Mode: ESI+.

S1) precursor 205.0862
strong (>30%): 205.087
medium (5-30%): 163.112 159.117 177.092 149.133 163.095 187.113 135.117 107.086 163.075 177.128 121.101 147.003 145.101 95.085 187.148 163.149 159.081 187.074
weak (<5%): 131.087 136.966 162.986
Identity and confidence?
Best ion formula, uncertain: C12H13O3+. This scan alone may not settle the call. RT = 453 s

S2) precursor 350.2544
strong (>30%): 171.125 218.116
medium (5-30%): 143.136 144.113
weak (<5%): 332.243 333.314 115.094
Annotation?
Unassigned. RT = 460 s

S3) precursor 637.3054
strong (>30%): 581.244 [C29H43O8P2+ (C4H8 lost)] 525.181 [C25H35O8P2+]
medium (5-30%): 393.087 [C15H23O8P2+] 637.306 [C33H51O8P2+ precursor] 337.025 [C11H15O8P2+]
weak (<5%): 469.118 [C21H27O8P2+]
Identity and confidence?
Best ion formula, uncertain: C33H51O8P2+. Another ion of the same compound would help confirm this. Estimated probability 0.68. RT = 471 s

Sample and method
Instrument: LTQ Velos ETD
Study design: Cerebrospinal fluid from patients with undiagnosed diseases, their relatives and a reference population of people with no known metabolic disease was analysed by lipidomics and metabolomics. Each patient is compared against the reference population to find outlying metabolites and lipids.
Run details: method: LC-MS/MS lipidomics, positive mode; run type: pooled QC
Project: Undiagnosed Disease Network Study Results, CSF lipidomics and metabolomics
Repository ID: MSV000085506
